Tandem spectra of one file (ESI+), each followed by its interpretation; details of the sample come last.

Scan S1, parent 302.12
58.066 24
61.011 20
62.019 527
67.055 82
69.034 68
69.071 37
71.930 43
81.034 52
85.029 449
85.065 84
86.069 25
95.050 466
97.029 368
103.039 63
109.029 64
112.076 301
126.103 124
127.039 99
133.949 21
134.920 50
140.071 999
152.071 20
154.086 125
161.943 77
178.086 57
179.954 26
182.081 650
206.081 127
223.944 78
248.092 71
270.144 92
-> Low-mass fragments fit 140.071 C7H10NO2+, 112.076 C6H10NO+, 109.029 C6H5O2+, 103.039 C4H7O3+, 97.029 C5H5O2+, 95.050 C6H7O+, 85.065 C5H9O+, 85.029 C4H5O2+, 81.034 C5H5O+, 69.034 C4H5O+, 67.055 C5H7+. Formula: undetermined. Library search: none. tR 73 s.

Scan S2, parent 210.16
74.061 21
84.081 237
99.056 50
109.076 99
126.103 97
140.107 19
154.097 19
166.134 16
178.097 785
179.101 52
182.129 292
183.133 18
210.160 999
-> Low-mass fragments fit 126.103 C6H12N3+, 109.076 C6H9N2+, 99.056 C4H7N2O+, 84.081 C5H10N+. Formula: undetermined. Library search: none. tR 74 s.

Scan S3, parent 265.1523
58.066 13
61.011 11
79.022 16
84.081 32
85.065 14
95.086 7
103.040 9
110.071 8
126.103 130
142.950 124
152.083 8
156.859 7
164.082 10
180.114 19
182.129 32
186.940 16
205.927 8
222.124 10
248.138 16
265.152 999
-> Low-mass fragments fit 126.103 C6H12N3+, 103.040 C4H7O3+, 95.086 C7H11+, 85.065 C5H9O+, 84.081 C5H10N+, 58.066 C3H8N+. Formula: undetermined. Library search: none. tR 75 s.

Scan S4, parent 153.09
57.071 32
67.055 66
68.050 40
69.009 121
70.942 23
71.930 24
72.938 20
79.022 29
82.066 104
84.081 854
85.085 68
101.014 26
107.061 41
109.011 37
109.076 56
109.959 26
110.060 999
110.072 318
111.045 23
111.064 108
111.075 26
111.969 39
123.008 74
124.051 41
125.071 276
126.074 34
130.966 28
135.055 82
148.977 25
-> Low-mass fragments fit 125.071 C6H9N2O+, 110.072 C5H8N3+, 110.060 C6H8NO+, 109.076 C6H9N2+, 84.081 C5H10N+, 82.066 C5H8N+, 67.055 C5H7+. Formula: undetermined. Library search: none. tR 76 s.

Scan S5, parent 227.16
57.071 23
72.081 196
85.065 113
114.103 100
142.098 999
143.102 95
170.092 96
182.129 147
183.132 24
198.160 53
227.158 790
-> Low-mass fragments fit 142.098 C6H12N3O+, 114.103 C5H12N3+, 72.081 C4H10N+. Formula: undetermined. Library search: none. tR 77 s.

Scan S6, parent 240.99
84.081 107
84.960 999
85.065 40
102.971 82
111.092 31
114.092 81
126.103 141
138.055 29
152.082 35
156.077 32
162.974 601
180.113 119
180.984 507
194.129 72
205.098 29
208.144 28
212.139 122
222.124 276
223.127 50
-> Reads as inorganic or metal-containing ion. tR 79 s.

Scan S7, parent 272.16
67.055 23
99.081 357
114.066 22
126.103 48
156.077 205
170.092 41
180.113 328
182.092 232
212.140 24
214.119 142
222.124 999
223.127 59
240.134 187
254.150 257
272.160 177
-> Low-mass fragments fit 156.077 C6H10N3O2+, 99.081 C6H11O+. Formula: undetermined. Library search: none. tR 81 s.

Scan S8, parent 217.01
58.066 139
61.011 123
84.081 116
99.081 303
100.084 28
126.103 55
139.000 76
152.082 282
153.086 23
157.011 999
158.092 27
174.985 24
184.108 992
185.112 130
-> Formula: undetermined. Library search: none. tR 81 s.

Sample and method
Sample origin: Euphorbiaceae
Mass spectrometer: Q-Exactive Plus
Preparation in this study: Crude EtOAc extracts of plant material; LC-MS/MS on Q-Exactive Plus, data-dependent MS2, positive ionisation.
Material: plant crude extract
Setting: New Caledonia
Method: Q-Exactive Plus, ddMS2, positive mode
Extract: ethyl acetate
Title: New Caledonian Euphorbiaceae part2
